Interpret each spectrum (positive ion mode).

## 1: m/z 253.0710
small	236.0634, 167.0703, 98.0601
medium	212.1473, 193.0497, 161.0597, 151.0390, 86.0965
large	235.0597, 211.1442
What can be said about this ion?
Precursor loses H2O to 235.0597, C2H4O2 to 193.0497. Small ions: 98.0601 C5H8NO+. Formula: undetermined. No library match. It comes off at 2.8 min.

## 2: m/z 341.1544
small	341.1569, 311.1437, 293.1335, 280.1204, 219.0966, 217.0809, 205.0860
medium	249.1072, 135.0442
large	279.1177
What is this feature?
Tentative composition C11H22N6NaO5+. (p = 0.69). It comes off at 2.8 min.
Ranked candidates for C11H22N6O5 [M+Na]+: COCN(CO)c1nc(NCO)nc(N(COC)COC)n1 0.06 | COCN(CO)c1nc(N(C)CO)nc(N(CO)COC)n1 (in silico) 0.04 | COCNc1nc(N(CO)COC)nc(N(CO)COC)n1 0.03 | none of these 0.87
Peak assignments: 219.0966: C7H12N6NaO+ | 249.1072: C8H14N6NaO2+ (C3H8O3 lost) | 279.1177: C9H16N6NaO3+ (C2H6O2 lost) | 293.1335: C10H18N6NaO3+ (CH4O2 lost) | 311.1437: C10H20N6NaO4+ (CH2O lost) | 341.1569: C11H22N6NaO5+ precursor

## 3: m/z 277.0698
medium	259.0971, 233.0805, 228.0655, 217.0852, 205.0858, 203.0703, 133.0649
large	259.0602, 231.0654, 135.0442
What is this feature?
Precursor loses H2O to 259.0602, CO2 to 233.0805, CH2O2 to 231.0654, C2H2O3 to 203.0703. Tentative formulas, best first: C14H13O6+ 0.89. The first would be C14H12O6 as [M+H]+. Assuming C14H13O6+: fragment formulas: 259.0602 C14H11O5+, 233.0805 C13H13O4+, 231.0654 C13H11O4+, 205.0858 C12H13O3+, 203.0703 C12H11O3+, 135.0442 C8H7O2+, 133.0649 C9H9O+. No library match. It comes off at 2.8 min.

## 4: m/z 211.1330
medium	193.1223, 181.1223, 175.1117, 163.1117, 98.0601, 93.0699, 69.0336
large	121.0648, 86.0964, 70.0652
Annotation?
Precursor loses H2O to 193.1223, CH2O to 181.1223, 2 H2O to 175.1117. Small ions: 163.1117 C11H15O+, 121.0648 C8H9O+, 93.0699 C7H9+, 86.0964 C5H12N+, 69.0336 C4H5O+. Formula: undetermined. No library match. It comes off at 2.9 min.

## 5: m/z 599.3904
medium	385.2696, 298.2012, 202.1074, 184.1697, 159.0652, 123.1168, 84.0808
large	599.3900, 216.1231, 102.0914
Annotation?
Tentative formulas, best first: C31H55N2O9+ 0.67. Assuming C31H55N2O9+: fragments: 385.2696 C20H37N2O5+, 298.2012 C16H28NO4+, 216.1231 C10H18NO4+, 202.1074 C9H16NO4+, 184.1697 C11H22NO+, 159.0652 C7H11O4+, 123.1168 C9H15+, 102.0914 C5H12NO+, 84.0808 C5H10N+. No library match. It comes off at 2.9 min.

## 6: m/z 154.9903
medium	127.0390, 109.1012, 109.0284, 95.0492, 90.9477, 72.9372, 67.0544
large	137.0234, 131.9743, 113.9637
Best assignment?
Reads as iron adduct ion (FeC4H7N2O+). (p = 0.93). It comes off at 2.9 min.

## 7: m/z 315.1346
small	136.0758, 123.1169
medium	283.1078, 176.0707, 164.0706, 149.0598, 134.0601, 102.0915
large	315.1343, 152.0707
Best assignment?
Tentative composition C17H19N2O4+. This scan alone may not settle the call. (p = 0.73). It comes off at 2.9 min.
Peak assignments: 102.0915: C5H12NO+ | 123.1169: C9H15+ | 134.0601: C8H8NO+ | 136.0758: C8H10NO+ | 149.0598: C9H9O2+ | 152.0707: C8H10NO2+ | 164.0706: C9H10NO2+ | 176.0707: C10H10NO2+ | 283.1078: C16H15N2O3+ (CH4O lost) | 315.1343: C17H19N2O4+ precursor

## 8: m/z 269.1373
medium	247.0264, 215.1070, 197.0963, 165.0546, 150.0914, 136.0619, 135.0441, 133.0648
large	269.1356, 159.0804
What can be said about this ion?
Small ions: 150.0914 C9H12NO+, 136.0619 C5H6N5+. Formula: undetermined. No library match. It comes off at 2.9 min.

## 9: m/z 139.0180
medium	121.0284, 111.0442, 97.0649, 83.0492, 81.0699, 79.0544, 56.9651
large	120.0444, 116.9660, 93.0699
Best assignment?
Formula: undetermined. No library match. It comes off at 2.9 min.

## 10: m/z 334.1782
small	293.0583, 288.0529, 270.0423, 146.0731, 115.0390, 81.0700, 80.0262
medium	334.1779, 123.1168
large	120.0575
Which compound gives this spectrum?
Likely formula C16H28ClNO4 ([M+H]+, ion C16H29ClNO4+). (p = 0.76). It comes off at 2.9 min.
Ranked candidates for C16H28ClNO4 [M+H]+: CC1(C)CC(OC(=O)CCCC(=O)O)CC(C)(C)N1CCCl (in silico) 0.14 | none of these 0.86
Peak assignments: 81.0700: C6H9+ | 120.0575: C5H11ClN+ | 123.1168: C9H15+ | 334.1779: C16H29ClNO4+ precursor

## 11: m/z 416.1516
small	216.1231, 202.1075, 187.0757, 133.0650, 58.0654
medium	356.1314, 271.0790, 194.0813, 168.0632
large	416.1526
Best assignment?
Tentative composition C16H27NNaO10+. (p = 0.63). It comes off at 2.9 min.
Peak assignments: 58.0654: C3H8N+ | 133.0650: C9H9O+ | 168.0632: C6H11NNaO3+ | 187.0757: C12H11O2+ | 194.0813: C10H12NO3+ | 202.1075: C9H16NO4+ | 216.1231: C10H18NO4+ | 271.0790: C10H16NaO7+ | 356.1314: C14H23NNaO8+ (C2H4O2 lost) | 416.1526: C16H27NNaO10+ precursor

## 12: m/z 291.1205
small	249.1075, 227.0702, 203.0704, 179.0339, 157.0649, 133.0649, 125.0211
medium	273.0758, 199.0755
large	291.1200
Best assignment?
Formula: undetermined. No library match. It comes off at 2.9 min.

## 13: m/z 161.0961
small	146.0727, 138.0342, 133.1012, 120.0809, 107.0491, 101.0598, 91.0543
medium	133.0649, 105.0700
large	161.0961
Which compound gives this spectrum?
Precursor loses CO to 133.1012, C2H4 to 133.0649. Small ions: 133.1012 C10H13+, 120.0809 C8H10N+, 107.0491 C7H7O+, 105.0700 C8H9+, 91.0543 C7H7+. Formula: undetermined. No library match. It comes off at 3.0 min.

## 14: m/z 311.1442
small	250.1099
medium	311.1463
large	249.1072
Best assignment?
Likely formula C10H20N6O4 ([M+Na]+, ion C10H20N6NaO4+). Another ion of the same compound would help confirm this. (p = 0.79). It comes off at 3.0 min.
Peak assignments: 249.1072: C8H14N6NaO2+ (C2H6O2 lost) | 311.1463: C10H20N6NaO4+ precursor

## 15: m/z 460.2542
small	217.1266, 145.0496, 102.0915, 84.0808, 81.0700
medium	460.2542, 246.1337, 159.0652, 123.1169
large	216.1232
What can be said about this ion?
Tentative composition C22H38NO9+. (p = 0.87). It comes off at 3.0 min.
Peak assignments: 81.0700: C6H9+ | 84.0808: C5H10N+ | 102.0915: C5H12NO+ | 123.1169: C9H15+ | 145.0496: C6H9O4+ | 159.0652: C7H11O4+ | 216.1232: C10H18NO4+ | 246.1337: C11H20NO5+ | 460.2542: C22H38NO9+ precursor

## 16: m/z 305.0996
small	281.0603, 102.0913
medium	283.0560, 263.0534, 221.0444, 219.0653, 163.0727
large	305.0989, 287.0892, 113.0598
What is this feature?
Tentative composition C14H18NaO6+. (p = 0.83). It comes off at 3.0 min.
Peak assignments: 113.0598: C6H9O2+ | 163.0727: C8H12NaO2+ | 219.0653: C12H11O4+ (C2H7NaO2 lost) | 221.0444: C11H9O5+ (C3H9NaO lost) | 263.0534: C11H12NaO6+ (C3H6 lost) | 287.0892: C14H16NaO5+ (H2O lost) | 305.0989: C14H18NaO6+ precursor

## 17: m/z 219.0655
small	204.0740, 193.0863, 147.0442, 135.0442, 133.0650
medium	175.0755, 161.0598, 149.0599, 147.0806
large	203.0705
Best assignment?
Likely formula C12H10O4 ([M+H]+, ion C12H11O4+). (p = 0.75). It comes off at 3.0 min.
Peak assignments: 133.0650: C9H9O+ (C3H2O3 lost) | 135.0442: C8H7O2+ (C4H4O2 lost) | 147.0442: C9H7O2+ (C3H4O2 lost) | 147.0806: C10H11O+ (C2O3 lost) | 149.0599: C9H9O2+ (C3H2O2 lost) | 161.0598: C10H9O2+ (C2H2O2 lost) | 175.0755: C11H11O2+ (CO2 lost)

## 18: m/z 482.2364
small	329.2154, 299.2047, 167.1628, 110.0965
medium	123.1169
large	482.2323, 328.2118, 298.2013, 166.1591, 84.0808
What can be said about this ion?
Small ions: 166.1591 C11H20N+, 123.1169 C9H15+, 110.0965 C7H12N+, 84.0808 C5H10N+. Tentative formulas, best first: C22H37NNaO9+ 0.20. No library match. It comes off at 3.0 min.

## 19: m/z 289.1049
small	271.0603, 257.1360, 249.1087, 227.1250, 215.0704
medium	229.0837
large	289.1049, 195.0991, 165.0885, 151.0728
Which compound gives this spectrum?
Likely formula C14H18O5 ([M+Na]+, ion C14H18NaO5+). (p = 0.87). It comes off at 3.0 min.
Peak assignments: 151.0728: C7H12NaO2+ | 165.0885: C8H14NaO2+ | 215.0704: C13H11O3+ (CH7NaO2 lost) | 229.0837: C12H14NaO3+ (C2H4O2 lost) | 289.1049: C14H18NaO5+ precursor

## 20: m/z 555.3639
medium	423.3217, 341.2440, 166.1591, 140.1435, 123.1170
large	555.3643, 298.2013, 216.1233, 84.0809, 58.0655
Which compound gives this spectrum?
Likely formula C29H50N2O8 ([M+H]+, ion C29H51N2O8+). (p = 0.90). It comes off at 3.0 min.
Peak assignments: 58.0655: C3H8N+ | 84.0809: C5H10N+ | 123.1170: C9H15+ | 140.1435: C9H18N+ | 166.1591: C11H20N+ | 216.1233: C10H18NO4+ | 298.2013: C16H28NO4+ | 341.2440: C18H33N2O4+ | 423.3217: C24H43N2O4+ | 555.3643: C29H51N2O8+ precursor

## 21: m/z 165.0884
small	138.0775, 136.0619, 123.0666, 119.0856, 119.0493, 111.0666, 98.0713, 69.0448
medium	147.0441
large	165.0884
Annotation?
Likely formula C6H8N6 ([M+H]+, ion C6H9N6+). (p = 0.84). It comes off at 3.0 min.
Peak assignments: 69.0448: C3H5N2+ (C3H4N4 lost) | 98.0713: C4H8N3+ (C2HN3 lost) | 111.0666: C4H7N4+ (C2H2N2 lost) | 123.0666: C5H7N4+ (CH2N2 lost) | 136.0619: C5H6N5+ (CH3N lost) | 138.0775: C5H8N5+ (HCN lost) | 165.0884: C6H9N6+ precursor

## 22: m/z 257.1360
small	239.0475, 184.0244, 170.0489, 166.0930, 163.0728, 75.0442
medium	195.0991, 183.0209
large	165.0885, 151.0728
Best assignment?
Tentative composition C9H17N6O3+. (p = 0.64). It comes off at 3.0 min.
Ranked candidates for C9H16N6O3 [M+H]+: COCNc1nc(NCC=O)nc(NCOC)n1 0.11 | N-[4,6-bis(methoxymethylamino)-1,3,5-triazin-2-yl]acetamide, COCNc1nc(NCOC)nc(NC(C)=O)n1 0.05 | none of these 0.84
Peak assignments: 75.0442: C3H7O2+ | 163.0728: C6H7N6+ (C3H10O3 lost) | 165.0885: C6H9N6+ (C3H8O3 lost) | 195.0991: C7H11N6O+ (C2H6O2 lost)

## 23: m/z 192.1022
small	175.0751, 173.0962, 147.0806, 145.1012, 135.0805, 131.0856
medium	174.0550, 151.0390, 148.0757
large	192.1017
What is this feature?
Tentative composition C11H14NO2+. It comes off at 3.0 min.

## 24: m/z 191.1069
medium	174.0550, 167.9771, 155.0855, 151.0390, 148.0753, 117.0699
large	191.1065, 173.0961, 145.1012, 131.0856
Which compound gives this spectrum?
Composition C12H15O2+; not identified further. This scan alone may not settle the call. (p = 0.96). It comes off at 3.1 min.
Peak assignments: 117.0699: C9H9+ (C3H6O2 lost) | 131.0856: C10H11+ (C2H4O2 lost) | 145.1012: C11H13+ (CH2O2 lost) | 155.0855: C12H11+ (2 H2O lost) | 173.0961: C12H13O+ (H2O lost) | 191.1065: C12H15O2+ precursor

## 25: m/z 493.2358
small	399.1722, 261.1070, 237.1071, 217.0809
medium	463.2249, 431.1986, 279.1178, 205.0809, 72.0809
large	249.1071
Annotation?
Precursor loses CH2O to 463.2249. Small ions: 72.0809 C4H10N+. Formula: undetermined. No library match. It comes off at 3.1 min.

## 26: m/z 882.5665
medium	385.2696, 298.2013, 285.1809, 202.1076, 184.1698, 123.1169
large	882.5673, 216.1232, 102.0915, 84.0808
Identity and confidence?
Small ions: 123.1169 C9H15+, 102.0915 C5H12NO+, 84.0808 C5H10N+. Formula: undetermined. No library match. It comes off at 3.1 min.

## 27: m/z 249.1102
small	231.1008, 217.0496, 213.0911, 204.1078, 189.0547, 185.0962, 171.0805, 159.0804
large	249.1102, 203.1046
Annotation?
Likely formula C12H18O4 ([M+Na]+, ion C12H18NaO4+). Another ion of the same compound would help confirm this. (p = 0.90). It comes off at 3.1 min.
Peak assignments: 159.0804: C11H11O+ (CH7NaO3 lost) | 171.0805: C12H11O+ (H7NaO3 lost) | 203.1046: C11H16NaO2+ (CH2O2 lost) | 249.1102: C12H18NaO4+ precursor

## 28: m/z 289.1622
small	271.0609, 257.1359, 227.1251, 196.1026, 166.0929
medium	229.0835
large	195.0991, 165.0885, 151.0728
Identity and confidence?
[M+H]+ of C10H20N6O4; best candidate, uncertain: COCN(CO)c1nc(N)nc(N(COC)COC)n1. (p = 0.50). It comes off at 3.1 min.
Ranked candidates for C10H20N6O4 [M+H]+: COCN(CO)c1nc(N)nc(N(COC)COC)n1 0.50 | COCNc1nc(NCOC)nc(N(CO)COC)n1 0.13 | none of these 0.37
Peak assignments: 195.0991: C7H11N6O+ (C3H10O3 lost) | 227.1251: C8H15N6O2+ (C2H6O2 lost) | 257.1359: C9H17N6O3+ (CH4O lost)

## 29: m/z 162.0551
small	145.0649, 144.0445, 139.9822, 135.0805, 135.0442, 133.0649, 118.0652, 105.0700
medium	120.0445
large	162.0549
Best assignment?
Likely formula C9H7NO2 ([M+H]+, ion C9H8NO2+). It comes off at 3.1 min.

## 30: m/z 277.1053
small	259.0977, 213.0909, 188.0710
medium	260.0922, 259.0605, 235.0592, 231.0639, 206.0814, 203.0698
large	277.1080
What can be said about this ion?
Tentative composition C15H17O5+. It comes off at 3.1 min.

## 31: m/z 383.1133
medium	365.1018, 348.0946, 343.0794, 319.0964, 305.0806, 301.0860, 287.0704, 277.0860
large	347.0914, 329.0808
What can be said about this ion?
Tentative composition C21H19O7+. (p = 0.61). It comes off at 3.1 min.
Peak assignments: 277.0860: C18H13O3+ | 287.0704: C19H11O3+ (C2H8O4 lost) | 301.0860: C20H13O3+ (CH6O4 lost) | 305.0806: C19H13O4+ (C2H6O3 lost) | 319.0964: C20H15O4+ (CH2O2 + H2O lost) | 329.0808: C21H13O4+ (3 H2O lost) | 347.0914: C21H15O5+ (2 H2O lost) | 365.1018: C21H17O6+ (H2O lost)

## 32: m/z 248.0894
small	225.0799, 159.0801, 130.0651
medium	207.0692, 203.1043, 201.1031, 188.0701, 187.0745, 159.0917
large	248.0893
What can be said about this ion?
Composition C11H15NNaO4+; not identified further. Another ion of the same compound would help confirm this. It comes off at 3.1 min.

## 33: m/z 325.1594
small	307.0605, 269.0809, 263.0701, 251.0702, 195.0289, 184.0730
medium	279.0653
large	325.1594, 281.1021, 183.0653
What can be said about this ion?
Tentatively COCN(COC)c1nc(N)nc(N(COC)COC)n1 or a related isomer (C11H22N6O4, [M+Na]+). Another ion of the same compound would help confirm this. (p = 0.69). It comes off at 3.1 min.

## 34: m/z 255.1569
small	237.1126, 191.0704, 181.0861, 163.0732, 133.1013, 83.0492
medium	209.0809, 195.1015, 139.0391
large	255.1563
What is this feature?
Formula: undetermined. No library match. It comes off at 3.1 min.

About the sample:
Organism: Alternaria
Mass spectrometer: Q Exactive
Sample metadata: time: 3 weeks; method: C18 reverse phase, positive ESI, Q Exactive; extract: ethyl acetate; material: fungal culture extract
Data set: Chemical and Genetic Fungal Diversity
MassIVE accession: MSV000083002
